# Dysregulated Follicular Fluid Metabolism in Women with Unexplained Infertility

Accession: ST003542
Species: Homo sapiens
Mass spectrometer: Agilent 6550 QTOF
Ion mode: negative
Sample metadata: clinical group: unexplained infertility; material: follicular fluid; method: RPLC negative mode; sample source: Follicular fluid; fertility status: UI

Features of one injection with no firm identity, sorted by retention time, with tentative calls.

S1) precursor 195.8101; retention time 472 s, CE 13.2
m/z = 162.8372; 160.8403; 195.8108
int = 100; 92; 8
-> Reads as inorganic or metal-containing ion. (p = 0.80)

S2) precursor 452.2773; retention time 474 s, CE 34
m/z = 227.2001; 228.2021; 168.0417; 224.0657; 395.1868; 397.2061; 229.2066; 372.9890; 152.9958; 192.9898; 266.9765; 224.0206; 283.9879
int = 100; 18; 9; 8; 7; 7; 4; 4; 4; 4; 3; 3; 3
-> Likely the lipid LPC 13:0 (C21H44NO7P, [M-H]-). This scan alone may not settle the call. (p = 0.75).
Peaks: 168.0417 C4H11NO4P-; 227.2001 C14H27O2-

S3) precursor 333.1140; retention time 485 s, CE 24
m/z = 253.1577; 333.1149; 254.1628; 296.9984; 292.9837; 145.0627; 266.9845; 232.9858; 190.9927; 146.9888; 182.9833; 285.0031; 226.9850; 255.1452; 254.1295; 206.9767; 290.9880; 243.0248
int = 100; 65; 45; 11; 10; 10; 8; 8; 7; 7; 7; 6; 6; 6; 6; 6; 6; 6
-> Tentative composition C18H21O4S-. (p = 0.87).
Possible structures for C18H24O5S [M-H-H2O]- (probability): estradiol 3-sulfate, CC12CCC3c4ccc(OS(=O)(=O)O)cc4CCC3C1CCC2O 25%; other 75%
Peaks: 253.1577 C18H21O-; 333.1149 precursor

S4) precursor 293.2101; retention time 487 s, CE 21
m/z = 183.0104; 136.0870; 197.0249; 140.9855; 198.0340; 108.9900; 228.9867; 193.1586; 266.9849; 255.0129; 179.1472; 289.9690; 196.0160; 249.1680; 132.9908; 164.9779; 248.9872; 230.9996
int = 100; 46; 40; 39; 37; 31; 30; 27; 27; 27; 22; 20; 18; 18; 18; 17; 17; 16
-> Tentative composition C18H29O3-. Some main peaks are unassigned, so the spectrum may be mixed.

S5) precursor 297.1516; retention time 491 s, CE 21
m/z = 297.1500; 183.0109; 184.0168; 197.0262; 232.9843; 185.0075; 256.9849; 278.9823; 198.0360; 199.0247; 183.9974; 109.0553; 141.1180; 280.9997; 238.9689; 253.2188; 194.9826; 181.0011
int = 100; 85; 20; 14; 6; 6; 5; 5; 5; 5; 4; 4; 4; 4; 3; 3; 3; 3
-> C16H25O3S-; most likely C16H26O3S as [M-H]-. No structure assigned. (p = 0.89).
Possible structures for C16H26O3S [M-H]- (probability): 4-decylbenzenesulfonic acid, CCCCCCCCCCc1ccc(S(=O)(=O)O)cc1 29%; other 71%
Peaks: 183.0109 C8H7O3S-; 197.0262 C9H9O3S-; 297.1500 precursor

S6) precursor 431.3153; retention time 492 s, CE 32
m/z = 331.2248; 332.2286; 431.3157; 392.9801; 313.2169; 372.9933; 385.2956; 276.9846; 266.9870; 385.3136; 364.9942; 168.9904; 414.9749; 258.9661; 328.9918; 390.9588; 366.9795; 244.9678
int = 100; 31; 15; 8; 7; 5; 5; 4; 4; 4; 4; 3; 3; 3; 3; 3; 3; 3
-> Tentative composition C27H43O4-. This scan alone may not settle the call. (p = 0.79).
Peaks: 331.2248 C21H31O3-; 431.3157 precursor

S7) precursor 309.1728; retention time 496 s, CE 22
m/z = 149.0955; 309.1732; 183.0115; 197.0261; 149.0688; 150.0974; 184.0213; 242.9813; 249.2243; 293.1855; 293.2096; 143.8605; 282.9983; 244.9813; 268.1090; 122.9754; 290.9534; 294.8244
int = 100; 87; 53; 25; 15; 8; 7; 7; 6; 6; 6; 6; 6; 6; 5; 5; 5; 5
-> Likely C12-ae1s (tentative), CCCCCCCCCCCCOCCOS(=O)(=O)O or a close isomer (C14H30O5S, [M-H]-). Likely class: Organic sulfuric acids and derivatives. This scan alone may not settle the call. (p = 0.78).
Possible structures for C14H30O5S [M-H]- (probability): C12-ae1s (tentative), CCCCCCCCCCCCOCCOS(=O)(=O)O 78%; other 22%
Peaks: 122.9754 C2H3O4S-; 149.0955 C10H13O-; 309.1732 precursor

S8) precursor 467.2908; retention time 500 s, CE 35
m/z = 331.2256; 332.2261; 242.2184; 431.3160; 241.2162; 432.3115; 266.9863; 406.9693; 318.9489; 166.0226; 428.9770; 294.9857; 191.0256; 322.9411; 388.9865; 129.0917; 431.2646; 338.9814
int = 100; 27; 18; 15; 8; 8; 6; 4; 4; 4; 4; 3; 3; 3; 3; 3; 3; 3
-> Tentative composition C27H44ClO4-. (p = 0.58).
Peaks: 241.2162 C15H29O2-; 331.2256 C21H31O3-

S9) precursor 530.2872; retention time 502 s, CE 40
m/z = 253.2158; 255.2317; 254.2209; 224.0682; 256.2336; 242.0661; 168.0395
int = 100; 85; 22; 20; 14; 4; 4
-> Ranked ion formulas (unconfirmed): C25H44N3O7S- (68% of fragment height). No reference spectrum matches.

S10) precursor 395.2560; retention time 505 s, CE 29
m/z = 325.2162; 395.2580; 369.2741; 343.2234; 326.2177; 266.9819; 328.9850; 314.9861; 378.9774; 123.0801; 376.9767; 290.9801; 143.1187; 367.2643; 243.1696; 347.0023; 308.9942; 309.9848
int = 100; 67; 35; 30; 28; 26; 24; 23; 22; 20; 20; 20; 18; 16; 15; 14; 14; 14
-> Tentative composition C26H35O3-. The spectrum may be mixed.

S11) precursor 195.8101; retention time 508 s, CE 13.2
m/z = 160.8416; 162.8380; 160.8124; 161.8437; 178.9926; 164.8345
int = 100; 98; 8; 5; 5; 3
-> Reads as inorganic or metal-containing ion. (p = 0.80)

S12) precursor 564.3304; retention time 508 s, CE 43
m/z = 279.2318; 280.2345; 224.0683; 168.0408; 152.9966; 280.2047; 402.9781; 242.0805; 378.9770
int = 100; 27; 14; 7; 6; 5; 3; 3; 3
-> A weak lead: LPC 18:2, C26H50NO7P, [M+HCOO]-. (p = 0.52).
Peaks: 168.0408 C4H11NO4P-; 224.0683 C7H15NO5P-; 279.2318 C18H31O2-; 280.2047 C20H26N-

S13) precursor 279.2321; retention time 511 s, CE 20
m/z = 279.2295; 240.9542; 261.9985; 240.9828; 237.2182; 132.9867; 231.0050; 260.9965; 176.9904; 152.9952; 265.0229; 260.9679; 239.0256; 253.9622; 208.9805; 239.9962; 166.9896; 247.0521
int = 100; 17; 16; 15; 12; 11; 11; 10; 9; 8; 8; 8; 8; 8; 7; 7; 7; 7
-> Tentative composition C18H31O2-. This scan alone may not settle the call.

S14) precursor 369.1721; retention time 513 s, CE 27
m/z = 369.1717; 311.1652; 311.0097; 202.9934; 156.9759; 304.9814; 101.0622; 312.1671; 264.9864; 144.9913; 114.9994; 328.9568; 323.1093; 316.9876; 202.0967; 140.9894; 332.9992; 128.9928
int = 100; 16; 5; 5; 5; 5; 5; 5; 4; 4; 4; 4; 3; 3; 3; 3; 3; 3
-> Tentative composition C19H29O5S-. This ion alone may not settle the call.

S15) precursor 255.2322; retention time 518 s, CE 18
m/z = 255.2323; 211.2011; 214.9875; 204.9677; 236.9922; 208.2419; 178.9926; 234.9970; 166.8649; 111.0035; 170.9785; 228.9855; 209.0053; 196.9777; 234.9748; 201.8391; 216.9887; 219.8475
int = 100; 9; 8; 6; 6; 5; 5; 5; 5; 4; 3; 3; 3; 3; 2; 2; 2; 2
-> Tentative composition C16H31O2-. This scan alone may not settle the call.

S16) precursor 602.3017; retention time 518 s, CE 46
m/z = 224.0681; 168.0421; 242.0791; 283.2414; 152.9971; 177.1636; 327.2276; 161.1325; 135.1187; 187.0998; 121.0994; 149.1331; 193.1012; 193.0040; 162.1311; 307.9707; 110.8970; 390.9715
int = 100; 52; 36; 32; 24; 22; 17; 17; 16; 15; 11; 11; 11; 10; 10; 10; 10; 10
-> No formula scored well. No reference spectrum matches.

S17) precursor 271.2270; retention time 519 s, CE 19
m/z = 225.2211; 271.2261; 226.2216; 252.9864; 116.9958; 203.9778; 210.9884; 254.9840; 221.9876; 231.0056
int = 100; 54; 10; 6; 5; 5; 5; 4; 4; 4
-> Composition C16H31O3-; not identified further. Likely class: Fatty Acyls. This scan alone may not settle the call. (p = 0.97).
Peaks: 225.2211 C15H29O-; 271.2261 precursor

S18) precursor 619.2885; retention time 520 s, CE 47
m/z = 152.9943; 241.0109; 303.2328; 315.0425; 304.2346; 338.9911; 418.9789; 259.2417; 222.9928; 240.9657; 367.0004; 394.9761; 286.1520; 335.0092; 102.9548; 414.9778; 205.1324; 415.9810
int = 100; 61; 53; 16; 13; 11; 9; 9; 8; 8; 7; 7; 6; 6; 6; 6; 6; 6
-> C29H48O12P-; most likely C29H49O12P as [M-H]-. No structure assigned. This scan alone may not settle the call. (p = 0.88).
Peaks: 152.9943 C3H6O5P-; 259.2417 C19H31-

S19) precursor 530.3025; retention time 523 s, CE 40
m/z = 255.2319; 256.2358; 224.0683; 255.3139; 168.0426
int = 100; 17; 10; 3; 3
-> Ranked ion formulas (unconfirmed): C29H44N3O4S- (92% of fragment height). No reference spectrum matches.

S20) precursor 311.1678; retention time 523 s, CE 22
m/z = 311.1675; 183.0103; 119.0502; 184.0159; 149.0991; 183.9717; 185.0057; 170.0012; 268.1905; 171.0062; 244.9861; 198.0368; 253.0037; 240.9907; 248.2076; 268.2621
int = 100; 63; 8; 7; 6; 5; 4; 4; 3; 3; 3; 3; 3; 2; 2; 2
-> C17H27O3S-; most likely C17H28O3S as [M-H]-. No structure assigned. Likely class: Benzene and substituted derivatives. This scan alone may not settle the call. (p = 0.93).
Possible structures for C17H28O3S [M-H]- (probability): 4-undecan-3-ylbenzenesulfonic acid, CCCCCCCCC(CC)c1ccc(S(=O)(=O)O)cc1 12%; 4-undecan-6-ylbenzenesulfonic acid, CCCCCC(CCCCC)c1ccc(S(=O)(=O)O)cc1 10%; C11-LAS, CCCCCCC(CCCC)c1ccc(S(=O)(=O)O)cc1 6%; 4-undecan-2-ylbenzenesulfonic acid, CCCCCCCCCC(C)c1ccc(S(=O)(=O)O)cc1 6%; other 66%
Peaks: 119.0502 C8H7O-; 149.0991 C7H17OS-; 183.0103 C8H7O3S-; 311.1675 precursor

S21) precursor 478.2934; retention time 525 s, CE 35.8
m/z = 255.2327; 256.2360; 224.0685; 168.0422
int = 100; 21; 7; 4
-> Tentative composition C23H45NO7P-. This scan alone may not settle the call.

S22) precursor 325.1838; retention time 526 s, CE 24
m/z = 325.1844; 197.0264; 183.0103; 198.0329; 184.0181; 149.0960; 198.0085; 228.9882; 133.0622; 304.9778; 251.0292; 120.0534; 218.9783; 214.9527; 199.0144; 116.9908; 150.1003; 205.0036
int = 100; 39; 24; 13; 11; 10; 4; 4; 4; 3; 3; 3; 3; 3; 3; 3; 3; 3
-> Ranked ion formulas (unconfirmed): C18H29O3S- (45% of fragment height). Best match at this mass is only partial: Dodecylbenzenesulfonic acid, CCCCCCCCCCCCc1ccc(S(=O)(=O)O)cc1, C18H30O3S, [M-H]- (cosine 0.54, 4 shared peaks).

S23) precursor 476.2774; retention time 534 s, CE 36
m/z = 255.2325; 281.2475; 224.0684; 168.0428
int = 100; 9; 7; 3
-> Tentative composition C23H43NO7P-.

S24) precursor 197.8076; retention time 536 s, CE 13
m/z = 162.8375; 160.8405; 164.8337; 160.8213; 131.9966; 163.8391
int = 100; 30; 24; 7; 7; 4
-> Reads as inorganic or metal-containing ion. (p = 0.80)

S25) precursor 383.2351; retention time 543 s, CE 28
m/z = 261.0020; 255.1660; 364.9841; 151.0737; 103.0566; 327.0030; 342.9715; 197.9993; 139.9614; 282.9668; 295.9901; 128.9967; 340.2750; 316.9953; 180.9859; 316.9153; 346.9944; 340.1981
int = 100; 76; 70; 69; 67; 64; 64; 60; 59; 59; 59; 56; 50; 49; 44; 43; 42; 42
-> Tentative composition C22H36ClO3-. This ion alone may not settle the call. Some main peaks are unassigned, so the spectrum may be mixed.
